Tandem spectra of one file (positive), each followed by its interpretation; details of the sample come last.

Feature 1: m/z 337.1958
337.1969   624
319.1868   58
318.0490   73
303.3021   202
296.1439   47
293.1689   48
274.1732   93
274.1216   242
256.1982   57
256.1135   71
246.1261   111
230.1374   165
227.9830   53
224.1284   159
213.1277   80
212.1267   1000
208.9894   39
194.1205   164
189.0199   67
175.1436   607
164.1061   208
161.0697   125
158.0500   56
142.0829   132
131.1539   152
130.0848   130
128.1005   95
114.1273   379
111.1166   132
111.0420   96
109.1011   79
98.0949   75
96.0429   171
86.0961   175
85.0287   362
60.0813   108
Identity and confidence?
Tentative formulas, best first: C14H29N2O7+, score 0.45. Neutral losses: C6H10O5 to 175.1436. Low-mass fragments fit 131.1539 C7H19N2+, 114.1273 C7H16N+, 111.1166 C8H15+, 109.1011 C8H13+, 86.0961 C5H12N+, 85.0287 C4H5O2+, 60.0813 C3H10N+. tR 47.5 min.

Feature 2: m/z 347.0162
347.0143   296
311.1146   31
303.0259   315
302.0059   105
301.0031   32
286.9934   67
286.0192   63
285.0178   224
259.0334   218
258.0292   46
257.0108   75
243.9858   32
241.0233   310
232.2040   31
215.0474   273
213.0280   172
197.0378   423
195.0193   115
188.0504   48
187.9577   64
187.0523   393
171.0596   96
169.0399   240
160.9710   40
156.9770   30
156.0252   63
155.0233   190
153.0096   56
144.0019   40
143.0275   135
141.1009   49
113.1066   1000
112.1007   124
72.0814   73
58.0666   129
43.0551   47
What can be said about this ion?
Neutral losses: CO2 to 303.0259. Low-mass fragments fit 113.1066 C6H13N2+, 72.0814 C4H10N+. tR 46.8 min.

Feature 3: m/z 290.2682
290.2669   1000 <C16H36NO3+ (precursor)>
272.2569   160 <C16H34NO2+ loss of H2O>
246.2234   43
245.0084   174
244.2255   29 <C14H30NO2+ loss of C2H6O>
242.2469   649 <C15H32NO+ loss of CH4O2>
237.1093   61
229.2396   54
228.2304   156 <C14H30NO+ loss of C2H6O2>
227.0974   18
225.0784   62
216.9820   69
201.0192   78
198.2128   63
188.1492   83
171.1119   38
156.9762   49
122.0819   229 <C4H12NO3+>
118.1251   13
118.0859   375 <C5H12NO2+>
103.0623   256
99.0386   86
98.9692   82
88.0743   307
84.9622   162
74.0609   453 <C3H8NO+>
59.0489   211 <C3H7O+>
58.0661   493 <C3H8N+>
56.0497   282 <C3H6N+>
45.0329   207 <C2H5O+>
43.0542   123 <C3H7+>
Which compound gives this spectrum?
Ion C16H36NO3+, likely [M+H]+ of C16H35NO3; structure open. tR 47.2 min.
Possible structures for C16H35NO3 [M+H]+ (probability): N,N-bis(2-hydroxyethyl)dodecan-1-amine oxide, CCCCCCCCCCCC[N+]([O-])(CCO)CCO (0.41); other (0.59)

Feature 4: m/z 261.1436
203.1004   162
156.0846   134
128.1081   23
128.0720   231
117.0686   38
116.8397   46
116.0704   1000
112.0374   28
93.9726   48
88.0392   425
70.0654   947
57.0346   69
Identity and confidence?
Tentative formulas, best first: C11H21N2O5+, score 0.32. Low-mass fragments fit 116.0704 C5H10NO2+, 88.0392 C3H6NO2+, 70.0654 C4H8N+, 57.0346 C3H5O+. tR 46.7 min.

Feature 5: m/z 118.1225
118.1232   57 <C6H16NO+ (precursor)>
100.1127   70 <C6H14N+ loss of H2O>
74.0969   48 <C4H12N+ loss of C2H4O>
72.0814   146 <C4H10N+ loss of C2H6O>
59.0731   1000
58.0654   750 <C3H8N+ loss of C3H8O>
45.0341   137 <C2H5O+ loss of C4H11N>
44.0501   195 <C2H6N+ loss of C4H10O>
What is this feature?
Likely N,N-Diethylethanolamine, CCN(CC)CCO (C6H15NO, [M+H]+). tR 46.8 min.
Possible structures for C6H15NO [M+H]+ (probability): N,N-Diethylethanolamine, CCN(CC)CCO (0.80); other (0.20)

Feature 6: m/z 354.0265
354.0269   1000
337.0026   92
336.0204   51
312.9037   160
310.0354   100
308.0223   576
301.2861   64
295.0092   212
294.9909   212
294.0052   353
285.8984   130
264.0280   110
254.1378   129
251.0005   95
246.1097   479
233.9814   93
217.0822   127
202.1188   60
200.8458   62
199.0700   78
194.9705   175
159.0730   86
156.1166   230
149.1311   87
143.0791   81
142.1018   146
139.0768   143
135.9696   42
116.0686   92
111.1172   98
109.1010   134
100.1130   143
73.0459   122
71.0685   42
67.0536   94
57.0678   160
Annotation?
Neutral losses: CO2 to 310.0354, CH2O2 to 308.0223, C2H4O2 to 294.0052. Low-mass fragments fit 111.1172 C8H15+, 109.1010 C8H13+, 100.1130 C6H14N+, 67.0536 C5H7+. tR 47.2 min.

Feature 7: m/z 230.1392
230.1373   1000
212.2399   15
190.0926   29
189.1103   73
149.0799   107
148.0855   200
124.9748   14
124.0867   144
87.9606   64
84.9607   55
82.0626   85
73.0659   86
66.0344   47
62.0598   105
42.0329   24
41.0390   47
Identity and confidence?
Low-mass fragments fit 73.0659 C4H9O+, 66.0344 C4H4N+, 62.0598 C2H8NO+, 42.0329 C2H4N+, 41.0390 C3H5+. tR 47.0 min.

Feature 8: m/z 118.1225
118.1215   52 <C6H16NO+ (precursor)>
100.1123   47 <C6H14N+ loss of H2O>
74.0966   47 <C4H12N+ loss of C2H4O>
72.0816   73 <C4H10N+ loss of C2H6O>
59.0734   1000
58.0655   641 <C3H8N+ loss of C3H8O>
45.0343   76 <C2H5O+ loss of C4H11N>
44.0500   202 <C2H6N+ loss of C4H10O>
What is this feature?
Likely N,N-Diethylethanolamine, CCN(CC)CCO (C6H15NO, [M+H]+). Likely class: Organonitrogen compounds. tR 47.4 min.
Possible structures for C6H15NO [M+H]+ (probability): N,N-Diethylethanolamine, CCN(CC)CCO (0.80); other (0.20)

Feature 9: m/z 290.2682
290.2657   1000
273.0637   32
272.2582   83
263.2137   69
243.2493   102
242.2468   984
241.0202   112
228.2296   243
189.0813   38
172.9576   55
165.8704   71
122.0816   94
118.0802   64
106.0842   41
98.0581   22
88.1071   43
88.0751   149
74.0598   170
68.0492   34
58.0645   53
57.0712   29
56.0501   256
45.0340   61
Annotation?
Tentative formulas, best first: C16H36NO3+, score 0.74. Assuming C16H36NO3+: fragments: 272.2582 C16H34NO2+, 242.2468 C15H32NO+, 122.0816 C4H12NO3+, 88.0751 C4H10NO+, 74.0598 C3H8NO+, 58.0645 C3H8N+, 56.0501 C3H6N+, 45.0340 C2H5O+. tR 46.6 min.

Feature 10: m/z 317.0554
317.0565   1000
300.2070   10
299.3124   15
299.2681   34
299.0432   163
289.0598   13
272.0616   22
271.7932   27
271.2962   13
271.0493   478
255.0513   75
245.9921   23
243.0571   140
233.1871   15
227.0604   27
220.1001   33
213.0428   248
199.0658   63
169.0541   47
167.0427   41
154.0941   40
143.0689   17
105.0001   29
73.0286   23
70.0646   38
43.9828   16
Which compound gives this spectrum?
Tentative formulas, best first: C10H13N4O6S+, score 0.15. Neutral losses: CH2O2 to 271.0493. Low-mass fragments fit 70.0646 C4H8N+. tR 47.2 min.

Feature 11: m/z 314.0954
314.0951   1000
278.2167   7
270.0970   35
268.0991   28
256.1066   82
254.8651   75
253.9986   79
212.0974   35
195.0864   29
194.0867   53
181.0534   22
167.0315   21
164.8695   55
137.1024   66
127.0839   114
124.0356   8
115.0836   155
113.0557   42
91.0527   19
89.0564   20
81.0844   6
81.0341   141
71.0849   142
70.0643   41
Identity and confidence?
Ion formula probably C10H17N3NaO7+. This scan alone may not settle the call. tR 47.1 min.

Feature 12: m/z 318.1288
318.1293   168 <C12H20N3O7+ (precursor)>
300.2848   112
300.1605   106
286.1097   123
282.2539   205
282.1078   433 <C12H16N3O5+ loss of 2 H2O>
272.0531   802
271.0439   226
270.2776   186
252.0957   549
238.1156   256
236.1006   161
231.0744   136 <C9H13NO6+•>
222.0831   243
220.1084   124 <C11H14N3O2+ loss of CH6O5>
206.0946   271
200.0804   185 <C11H10N3O+>
198.0864   765 <C8H12N3O3+>
190.0965   1000 <C10H12N3O+>
189.0567   169
176.0854   97
156.0724   239
152.0818   357 <C7H10N3O+>
138.1021   97 <C7H12N3+>
134.0708   168 <C7H8N3+>
122.0816   138 <C4H12NO3+>
120.0524   96
114.0904   176 <C6H12NO+>
107.0890   123
88.0775   158
83.0584   159
81.0322   169 <C3H3N3+•>
73.0278   172 <C3H5O2+>
72.0460   155
61.0292   187 <C2H5O2+>
59.0486   96 <C3H7O+>
Which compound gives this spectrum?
Ion C12H20N3O7+, likely [M+H]+ of C12H19N3O7; structure open. This scan alone may not settle the call. tR 47.4 min.

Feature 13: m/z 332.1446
332.1463   1000 <C13H22N3O7+ (precursor)>
314.1708   29
314.1347   215 <C13H20N3O6+ loss of H2O>
305.1136   142
296.1177   49
288.1523   197
283.1080   133
278.1132   24
271.1122   77
270.1439   212 <C12H20N3O4+ loss of CH2O3>
248.1049   277
236.0994   75
232.1122   27
229.1117   92
213.0816   111
210.1255   406 <C12H18O3+•>
209.1145   43 <C7H17N2O5+>
204.1129   206 <C11H14N3O+>
198.1250   211
194.8573   105
194.0928   419 <C9H12N3O2+>
192.0859   48 <C7H14NO5+>
169.0917   57
159.0809   152 <C11H11O+>
152.1402   54
150.1044   299 <C10H14O+•>
133.0874   27
124.0841   307
123.0420   22
110.1432   43
109.0758   372 <C6H9N2+>
97.0759   824 <C5H9N2+>
96.0697   914
95.0594   238 <C5H7N2+>
84.0804   152 <C5H10N+>
Annotation?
Ion C13H22N3O7+, likely [M+H]+ of C13H21N3O7; structure open. tR 46.9 min.
Possible structures for C13H21N3O7 [M+H]+ (probability): Cn1cncc1CC(NCC(=O)C(O)C(O)C(O)CO)C(=O)O (in silico) (0.04); Cn1cncc1CC(NCC1(O)OC(CO)C(O)C1O)C(=O)O (in silico) (0.03); Cn1cncc1CC(NC(C=O)C(O)C(O)C(O)CO)C(=O)O (in silico) (0.03); other (0.90)

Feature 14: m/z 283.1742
248.0384   21
247.0987   85
238.2192   37
221.1636   50
191.1046   37
177.0863   168
149.0948   80
123.0784   113
89.0601   719 <C4H9O2+>
87.0460   27
71.0484   85 <C4H7O+>
48.0561   26
45.0343   1000 <C2H5O+>
42.0341   171
What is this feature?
Ion C12H27O7+, likely [M+H]+ of C12H26O7; structure open. This scan alone may not settle the call. tR 47.1 min.
Possible structures for C12H26O7 [M+H]+ (probability): Hexaethylene glycol, OCCOCCOCCOCCOCCOCCO (0.24); other (0.76)

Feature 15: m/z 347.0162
347.0147   409 <C10H16N2NaO4S3+ (precursor)>
303.0257   1000 <C9H16N2NaO2S3+ loss of CO2>
298.3030   73
286.9883   78
285.0150   208 <C9H14N2NaOS3+ loss of CH2O3>
259.0342   216 <C10H13NO3S2+•>
257.0183   124 <C10H11NO3S2+•>
241.0238   213 <C7H10N2NaO4S+>
230.0051   139
215.0597   118
213.0327   292 <C8H9N2O3S+>
212.0480   89
211.0195   56 <C5H11N2O3S2+>
200.0166   215 <C6H11NNaOS2+>
199.0130   107 <C8H9NOS2+•>
197.0369   346 <C8H9N2O2S+>
187.9940   55
187.0528   377 <C7H11N2O2S+>
185.0864   61
184.9921   70
171.0579   111 <C7H11N2OS+>
171.0202   140 <C4H8N2NaO2S+>
169.0390   81
154.0191   78
141.9942   66 <C3H5NNaO2S+>
140.0032   68
128.0138   83
115.1204   96
113.1061   518 <C6H13N2+>
101.1056   149
87.0433   122 <C4H7O2+>
84.0800   70 <C5H10N+>
82.0653   155 <C5H8N+>
72.0805   182 <C4H10N+>
56.0488   66 <C3H6N+>
45.0450   127
Annotation?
Ion formula probably C10H16N2NaO4S3+. tR 47.4 min.

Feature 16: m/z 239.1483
193.9605   23
165.1279   47
121.0756   32
110.1049   23
89.0595   266 <C4H9O2+>
45.0345   1000 <C2H5O+>
Best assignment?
[M+H]+ of C10H22O6; best candidate, uncertain: pentaethylene glycol, OCCOCCOCCOCCOCCO. This scan alone may not settle the call. tR 47.2 min.
Possible structures for C10H22O6 [M+H]+ (probability): pentaethylene glycol, OCCOCCOCCOCCOCCO (0.61); other (0.39)

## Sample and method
Organism or sample type: Homo sapiens
Acquired on: 6545 Q-TOF LC/MS
Dose: 15 uL injection
Dataset: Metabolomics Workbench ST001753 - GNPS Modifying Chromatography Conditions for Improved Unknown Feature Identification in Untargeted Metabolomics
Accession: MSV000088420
